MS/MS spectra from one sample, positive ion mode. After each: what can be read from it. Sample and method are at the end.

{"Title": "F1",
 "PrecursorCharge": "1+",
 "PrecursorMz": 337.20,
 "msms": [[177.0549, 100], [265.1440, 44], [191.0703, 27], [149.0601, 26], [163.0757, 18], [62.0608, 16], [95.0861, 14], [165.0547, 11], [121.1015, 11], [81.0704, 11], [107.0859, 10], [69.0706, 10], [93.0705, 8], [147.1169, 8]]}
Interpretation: Fragments with one fitting formula: 95.0861 C7H11+, 93.0705 C7H9+, 81.0704 C6H9+, 69.0706 C5H9+, 62.0608 C2H8NO+. Formula: undetermined. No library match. Retention time: 5.0 min.

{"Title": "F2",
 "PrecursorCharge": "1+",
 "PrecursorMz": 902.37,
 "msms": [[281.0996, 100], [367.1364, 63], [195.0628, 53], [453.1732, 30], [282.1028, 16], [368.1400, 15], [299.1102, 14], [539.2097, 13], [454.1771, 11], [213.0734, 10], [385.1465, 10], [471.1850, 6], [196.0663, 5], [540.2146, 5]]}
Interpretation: [M+Na]+ of C40H62O21, probably CC(O)CC(=O)OC(C)CC(=O)OC(C)CC(=O)OC(C)CC(=O)OC(C)CC(=O)OC(C)CC(=O)OC(C)CC(=O)OC(C)CC(=O)OC(C)CC(=O)OC(C)CC(=O)O. Class: Carboxylic acids and derivatives. The selected precursor is its M+1 isotope peak. Retention time: 5.0 min.

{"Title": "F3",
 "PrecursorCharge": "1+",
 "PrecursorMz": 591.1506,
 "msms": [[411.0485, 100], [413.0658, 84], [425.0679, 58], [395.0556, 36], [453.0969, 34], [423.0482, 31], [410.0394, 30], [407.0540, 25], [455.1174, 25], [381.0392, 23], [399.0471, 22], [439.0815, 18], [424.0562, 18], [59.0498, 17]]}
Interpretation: Fragments with one fitting formula: 59.0498 C3H7O+. Formula: undetermined. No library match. Retention time: 5.1 min.

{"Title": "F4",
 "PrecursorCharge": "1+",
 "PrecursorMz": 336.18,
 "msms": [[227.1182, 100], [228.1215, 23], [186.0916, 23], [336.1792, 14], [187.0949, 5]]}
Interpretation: C21H23N2O2+; most likely C21H22N2O2 as [M+H]+. No structure assigned. The selected precursor is its M+1 isotope peak. Retention time: 5.1 min.

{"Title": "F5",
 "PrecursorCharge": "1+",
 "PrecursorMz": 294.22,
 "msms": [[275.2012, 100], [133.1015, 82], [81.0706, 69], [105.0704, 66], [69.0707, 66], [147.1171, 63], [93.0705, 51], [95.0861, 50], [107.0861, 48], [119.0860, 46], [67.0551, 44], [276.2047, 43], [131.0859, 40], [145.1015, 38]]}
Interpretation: Fragments with one fitting formula: 107.0861 C8H11+, 105.0704 C8H9+, 95.0861 C7H11+, 93.0705 C7H9+, 81.0706 C6H9+, 69.0707 C5H9+, 67.0551 C5H7+. Formula: undetermined. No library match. Retention time: 5.1 min.

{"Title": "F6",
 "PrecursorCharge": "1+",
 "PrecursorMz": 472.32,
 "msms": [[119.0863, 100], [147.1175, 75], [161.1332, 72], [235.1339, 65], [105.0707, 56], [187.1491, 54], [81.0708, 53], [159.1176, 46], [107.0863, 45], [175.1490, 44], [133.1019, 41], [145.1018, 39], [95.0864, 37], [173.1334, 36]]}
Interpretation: Fragments with one fitting formula: 161.1332 C12H17+, 119.0863 C9H11+, 107.0863 C8H11+, 105.0707 C8H9+, 95.0864 C7H11+, 81.0708 C6H9+. Formula: undetermined. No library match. Retention time: 5.1 min.

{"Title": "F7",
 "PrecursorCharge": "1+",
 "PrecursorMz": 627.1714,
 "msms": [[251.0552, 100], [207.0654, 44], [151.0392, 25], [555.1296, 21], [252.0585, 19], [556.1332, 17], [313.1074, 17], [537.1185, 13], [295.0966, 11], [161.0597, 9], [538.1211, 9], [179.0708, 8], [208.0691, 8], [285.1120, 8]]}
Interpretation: Formula: undetermined. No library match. Retention time: 5.2 min.

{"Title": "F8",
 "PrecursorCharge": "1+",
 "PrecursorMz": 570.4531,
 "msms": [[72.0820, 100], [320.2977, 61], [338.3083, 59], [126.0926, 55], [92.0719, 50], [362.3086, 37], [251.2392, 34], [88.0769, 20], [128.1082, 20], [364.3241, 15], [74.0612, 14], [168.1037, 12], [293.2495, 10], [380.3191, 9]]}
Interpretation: Fragments with one fitting formula: 92.0719 C3H10NO2+, 88.0769 C4H10NO+, 74.0612 C3H8NO+, 72.0820 C4H10N+. Formula: undetermined. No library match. Retention time: 5.3 min.

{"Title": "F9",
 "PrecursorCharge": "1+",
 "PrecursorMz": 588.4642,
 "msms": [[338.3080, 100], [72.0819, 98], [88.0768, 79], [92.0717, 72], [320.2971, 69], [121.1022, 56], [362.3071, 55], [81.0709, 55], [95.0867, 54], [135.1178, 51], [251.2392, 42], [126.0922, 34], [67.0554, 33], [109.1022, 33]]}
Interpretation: Fragments with one fitting formula: 109.1022 C8H13+, 95.0867 C7H11+, 92.0717 C3H10NO2+, 88.0768 C4H10NO+, 81.0709 C6H9+, 72.0819 C4H10N+, 67.0554 C5H7+. Formula: undetermined. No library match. Retention time: 5.3 min.

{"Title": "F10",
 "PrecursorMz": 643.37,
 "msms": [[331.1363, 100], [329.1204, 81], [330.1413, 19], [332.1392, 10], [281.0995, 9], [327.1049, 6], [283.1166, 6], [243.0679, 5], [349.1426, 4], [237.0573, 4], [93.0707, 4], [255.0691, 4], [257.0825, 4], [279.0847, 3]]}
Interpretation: Formula: undetermined. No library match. Retention time: 5.3 min.

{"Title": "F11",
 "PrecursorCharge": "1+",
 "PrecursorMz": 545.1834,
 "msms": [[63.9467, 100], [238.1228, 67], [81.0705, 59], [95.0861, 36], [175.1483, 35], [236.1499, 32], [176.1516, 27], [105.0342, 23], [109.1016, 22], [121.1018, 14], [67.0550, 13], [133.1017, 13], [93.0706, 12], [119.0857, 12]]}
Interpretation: Fragments with one fitting formula: 95.0861 C7H11+, 93.0706 C7H9+, 81.0705 C6H9+, 67.0550 C5H7+. Formula: undetermined. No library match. Retention time: 5.4 min.

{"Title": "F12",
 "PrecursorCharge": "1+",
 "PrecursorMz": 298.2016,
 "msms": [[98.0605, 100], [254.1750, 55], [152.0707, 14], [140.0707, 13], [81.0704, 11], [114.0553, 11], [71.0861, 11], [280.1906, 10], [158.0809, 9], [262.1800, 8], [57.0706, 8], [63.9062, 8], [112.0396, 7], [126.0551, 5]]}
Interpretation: Fragments with one fitting formula: 81.0704 C6H9+, 71.0861 C5H11+, 57.0706 C4H9+. Formula: undetermined. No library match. Retention time: 5.4 min.

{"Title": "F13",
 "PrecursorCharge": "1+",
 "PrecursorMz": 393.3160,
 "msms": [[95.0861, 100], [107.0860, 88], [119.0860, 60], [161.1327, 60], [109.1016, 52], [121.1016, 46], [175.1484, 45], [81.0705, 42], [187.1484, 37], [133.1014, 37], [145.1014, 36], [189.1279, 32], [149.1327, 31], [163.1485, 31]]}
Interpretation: Fragments with one fitting formula: 95.0861 C7H11+, 81.0705 C6H9+. Formula: undetermined. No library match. Retention time: 5.4 min.

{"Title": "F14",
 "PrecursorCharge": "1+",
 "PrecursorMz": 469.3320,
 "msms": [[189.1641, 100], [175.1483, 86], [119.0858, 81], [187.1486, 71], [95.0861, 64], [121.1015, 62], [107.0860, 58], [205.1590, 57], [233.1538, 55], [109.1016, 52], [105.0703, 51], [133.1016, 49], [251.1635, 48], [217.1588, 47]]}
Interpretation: Fragments with one fitting formula: 95.0861 C7H11+. Formula: undetermined. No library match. Retention time: 5.5 min.

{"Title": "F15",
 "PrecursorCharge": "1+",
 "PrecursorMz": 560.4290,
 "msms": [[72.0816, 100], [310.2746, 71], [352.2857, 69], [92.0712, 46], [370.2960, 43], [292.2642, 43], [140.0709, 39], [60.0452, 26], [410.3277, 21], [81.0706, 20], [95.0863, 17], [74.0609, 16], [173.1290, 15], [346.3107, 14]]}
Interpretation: Fragments with one fitting formula: 95.0863 C7H11+, 92.0712 C3H10NO2+, 81.0706 C6H9+, 74.0609 C3H8NO+, 72.0816 C4H10N+, 60.0452 C2H6NO+. Formula: undetermined. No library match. Retention time: 5.5 min.

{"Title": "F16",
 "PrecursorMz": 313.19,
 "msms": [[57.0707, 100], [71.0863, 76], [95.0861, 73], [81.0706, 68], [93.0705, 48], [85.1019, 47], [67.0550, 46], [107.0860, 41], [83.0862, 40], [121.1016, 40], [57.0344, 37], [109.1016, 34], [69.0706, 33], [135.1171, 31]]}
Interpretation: Fragments with one fitting formula: 107.0860 C8H11+, 95.0861 C7H11+, 93.0705 C7H9+, 85.1019 C6H13+, 83.0862 C6H11+, 81.0706 C6H9+, 71.0863 C5H11+, 69.0706 C5H9+, 67.0550 C5H7+, 57.0707 C4H9+, 57.0344 C3H5O+. Formula: undetermined. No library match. Retention time: 5.6 min.

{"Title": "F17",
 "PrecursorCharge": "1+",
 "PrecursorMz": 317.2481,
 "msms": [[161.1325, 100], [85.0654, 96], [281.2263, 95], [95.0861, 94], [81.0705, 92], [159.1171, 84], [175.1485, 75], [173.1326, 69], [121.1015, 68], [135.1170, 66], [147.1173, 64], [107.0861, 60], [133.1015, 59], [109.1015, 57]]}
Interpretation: Fragments with one fitting formula: 107.0861 C8H11+, 95.0861 C7H11+, 81.0705 C6H9+. Formula: undetermined. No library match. Retention time: 5.7 min.

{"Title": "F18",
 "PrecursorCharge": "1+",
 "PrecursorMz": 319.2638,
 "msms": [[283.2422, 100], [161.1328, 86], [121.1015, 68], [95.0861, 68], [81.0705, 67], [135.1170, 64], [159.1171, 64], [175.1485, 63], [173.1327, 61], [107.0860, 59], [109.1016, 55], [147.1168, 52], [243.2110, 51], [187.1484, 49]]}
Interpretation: Fragments with one fitting formula: 107.0860 C8H11+, 95.0861 C7H11+, 81.0705 C6H9+. Formula: undetermined. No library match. Retention time: 5.8 min.

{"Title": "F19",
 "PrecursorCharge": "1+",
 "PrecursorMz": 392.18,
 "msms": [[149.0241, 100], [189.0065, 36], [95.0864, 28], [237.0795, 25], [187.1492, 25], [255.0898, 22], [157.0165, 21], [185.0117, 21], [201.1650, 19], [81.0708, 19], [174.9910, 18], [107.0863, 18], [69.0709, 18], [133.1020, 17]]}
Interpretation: Fragments with one fitting formula: 107.0863 C8H11+, 95.0864 C7H11+, 81.0708 C6H9+, 69.0709 C5H9+. Formula: undetermined. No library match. Retention time: 5.9 min.

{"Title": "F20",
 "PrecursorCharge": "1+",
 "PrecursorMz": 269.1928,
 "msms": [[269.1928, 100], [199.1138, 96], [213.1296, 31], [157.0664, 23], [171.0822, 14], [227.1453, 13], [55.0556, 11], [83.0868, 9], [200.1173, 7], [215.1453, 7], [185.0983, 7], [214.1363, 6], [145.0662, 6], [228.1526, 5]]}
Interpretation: Fragments with one fitting formula: 83.0868 C6H11+, 55.0556 C4H7+. Formula: undetermined. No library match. Retention time: 5.9 min.

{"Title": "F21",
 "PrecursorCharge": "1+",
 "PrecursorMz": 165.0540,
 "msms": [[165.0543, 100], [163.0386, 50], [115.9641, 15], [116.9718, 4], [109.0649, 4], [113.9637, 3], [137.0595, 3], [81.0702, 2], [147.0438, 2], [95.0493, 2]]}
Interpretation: Formula: undetermined. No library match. Retention time: 5.9 min.

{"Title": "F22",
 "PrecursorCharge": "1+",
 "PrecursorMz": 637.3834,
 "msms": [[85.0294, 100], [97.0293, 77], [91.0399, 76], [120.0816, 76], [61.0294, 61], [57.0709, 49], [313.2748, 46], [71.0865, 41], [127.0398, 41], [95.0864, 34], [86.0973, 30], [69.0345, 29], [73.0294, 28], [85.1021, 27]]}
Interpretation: Fragments with one fitting formula: 120.0816 C8H10N+, 95.0864 C7H11+, 86.0973 C5H12N+, 85.1021 C6H13+, 85.0294 C4H5O2+, 73.0294 C3H5O2+, 71.0865 C5H11+, 61.0294 C2H5O2+, 57.0709 C4H9+. Often a marker: 120.0816 (phenylalanine immonium), 86.0973 (leucine or isoleucine immonium); isomers are possible. Formula: undetermined. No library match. Retention time: 6.0 min.

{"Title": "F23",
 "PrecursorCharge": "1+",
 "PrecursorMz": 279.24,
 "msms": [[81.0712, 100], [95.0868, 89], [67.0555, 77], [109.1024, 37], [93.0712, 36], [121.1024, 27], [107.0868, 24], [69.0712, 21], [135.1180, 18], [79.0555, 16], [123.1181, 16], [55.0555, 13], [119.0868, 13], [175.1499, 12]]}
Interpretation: Fragments with one fitting formula: 79.0555 C6H7+, 69.0712 C5H9+, 67.0555 C5H7+, 55.0555 C4H7+. Formula: undetermined. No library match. Retention time: 6.0 min.

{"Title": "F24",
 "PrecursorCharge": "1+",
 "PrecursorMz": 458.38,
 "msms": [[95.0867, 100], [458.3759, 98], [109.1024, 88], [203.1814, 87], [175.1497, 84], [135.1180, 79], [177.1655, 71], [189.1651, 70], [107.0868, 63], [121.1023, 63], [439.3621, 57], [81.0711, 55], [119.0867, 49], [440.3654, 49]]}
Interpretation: Fragments with one fitting formula: 109.1024 C8H13+, 107.0868 C8H11+, 95.0867 C7H11+, 81.0711 C6H9+. Formula: undetermined. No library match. Retention time: 6.0 min.

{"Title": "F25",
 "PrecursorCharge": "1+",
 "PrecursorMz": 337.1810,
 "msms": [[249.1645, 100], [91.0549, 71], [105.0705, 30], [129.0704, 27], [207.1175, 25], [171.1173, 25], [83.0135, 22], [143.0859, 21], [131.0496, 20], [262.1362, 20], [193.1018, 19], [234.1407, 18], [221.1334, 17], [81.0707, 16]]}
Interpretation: Fragments with one fitting formula: 129.0704 C10H9+, 105.0705 C8H9+, 91.0549 C7H7+, 83.0135 C4H3O2+, 81.0707 C6H9+. Often a marker: 91.0549 (benzyl or tropylium); isomers are possible. Formula: undetermined. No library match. Retention time: 6.0 min.

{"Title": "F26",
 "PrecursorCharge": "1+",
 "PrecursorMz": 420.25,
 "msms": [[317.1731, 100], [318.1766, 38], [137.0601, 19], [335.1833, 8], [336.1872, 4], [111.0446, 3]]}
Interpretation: Formula: undetermined. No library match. Retention time: 6.0 min.

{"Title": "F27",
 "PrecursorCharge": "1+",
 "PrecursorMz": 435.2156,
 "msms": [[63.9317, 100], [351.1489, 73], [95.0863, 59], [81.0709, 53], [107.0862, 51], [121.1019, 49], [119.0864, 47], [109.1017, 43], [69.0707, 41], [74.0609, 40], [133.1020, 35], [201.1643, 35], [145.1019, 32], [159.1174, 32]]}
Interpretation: Fragments with one fitting formula: 119.0864 C9H11+, 109.1017 C8H13+, 107.0862 C8H11+, 95.0863 C7H11+, 81.0709 C6H9+, 74.0609 C3H8NO+, 69.0707 C5H9+. Formula: undetermined. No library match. Retention time: 6.1 min.

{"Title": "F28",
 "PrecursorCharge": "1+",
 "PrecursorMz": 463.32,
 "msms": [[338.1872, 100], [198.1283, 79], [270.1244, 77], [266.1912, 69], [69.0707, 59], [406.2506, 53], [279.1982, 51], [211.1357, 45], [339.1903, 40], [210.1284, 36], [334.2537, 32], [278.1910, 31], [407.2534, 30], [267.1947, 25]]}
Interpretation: Fragments with one fitting formula: 69.0707 C5H9+. Formula: undetermined. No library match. Retention time: 6.1 min.

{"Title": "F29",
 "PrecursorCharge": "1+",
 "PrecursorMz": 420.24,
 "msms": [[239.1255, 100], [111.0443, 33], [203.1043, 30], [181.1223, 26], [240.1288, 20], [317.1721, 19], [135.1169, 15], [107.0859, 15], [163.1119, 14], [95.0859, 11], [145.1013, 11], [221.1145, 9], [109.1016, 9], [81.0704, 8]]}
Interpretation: Fragments with one fitting formula: 81.0704 C6H9+. Formula: undetermined. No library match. Retention time: 6.1 min.

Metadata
Source: Euphorbiaceae
Acquired on: Q-Exactive Plus
Preparation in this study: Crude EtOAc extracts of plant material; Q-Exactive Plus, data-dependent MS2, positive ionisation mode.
Extract: ethyl acetate
Method: Q-Exactive Plus, ddMS2, positive mode
Setting: New Caledonia
Material: plant crude extract
Project: New Caledonian Euphorbiaceae part1
